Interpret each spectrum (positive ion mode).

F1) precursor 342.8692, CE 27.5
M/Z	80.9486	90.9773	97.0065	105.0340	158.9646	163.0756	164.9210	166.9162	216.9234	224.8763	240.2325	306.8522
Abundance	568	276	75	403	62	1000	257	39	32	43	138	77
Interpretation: Likely salt cluster ion: C3H3O6Cl2Na6+. Estimated probability 0.85. The spectrum may be mixed. Retention time: 92 s.

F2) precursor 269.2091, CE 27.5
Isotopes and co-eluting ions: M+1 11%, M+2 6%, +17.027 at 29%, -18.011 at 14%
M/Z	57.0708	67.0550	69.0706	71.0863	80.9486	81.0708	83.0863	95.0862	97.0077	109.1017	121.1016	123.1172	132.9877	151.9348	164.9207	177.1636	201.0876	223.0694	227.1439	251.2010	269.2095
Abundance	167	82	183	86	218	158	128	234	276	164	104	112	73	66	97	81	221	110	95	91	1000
assignment	C4H9+	C5H7+	C5H9+	C5H11+	-	C6H9+	C6H11+	C7H11+	-	C8H13+	C9H13+	C9H15+	-	-	-	C13H21+ (CH9NaO3 lost)	-	-	-	-	precursor
Interpretation: Likely formula C14H30O3 ([M+Na]+, ion C14H30NaO3+). Another ion of the same compound would help confirm this. Estimated probability 0.91. Retention time: 140 s.

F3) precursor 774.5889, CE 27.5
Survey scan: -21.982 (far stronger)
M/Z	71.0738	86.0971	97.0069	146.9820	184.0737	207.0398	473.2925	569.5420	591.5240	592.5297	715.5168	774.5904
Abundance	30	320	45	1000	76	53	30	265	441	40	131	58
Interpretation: Losses from the precursor: C3H9N to 715.5168. Low-mass fragments fit 86.0971 C5H12N+. Retention time: 636 s.

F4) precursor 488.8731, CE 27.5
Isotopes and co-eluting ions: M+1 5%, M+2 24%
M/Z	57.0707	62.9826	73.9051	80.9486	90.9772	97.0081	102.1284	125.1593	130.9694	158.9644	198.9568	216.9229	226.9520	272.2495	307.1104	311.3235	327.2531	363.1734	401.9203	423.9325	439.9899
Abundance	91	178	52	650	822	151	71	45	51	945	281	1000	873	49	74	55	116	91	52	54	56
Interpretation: Reads as inorganic or metal-containing ion. Estimated probability 0.80. Retention time: 1634 s.

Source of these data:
Organism: Homo sapiens
Instrument: Thermo Q Exactive Orbitrap
Sample: time: day 12; strain: TERT-hWA; method: ACN phase; reversed phase C18; positive mode; treatment: adipogenic differentiation cocktail; extract: ACN phase; material: Adipocyte spheroids
Project: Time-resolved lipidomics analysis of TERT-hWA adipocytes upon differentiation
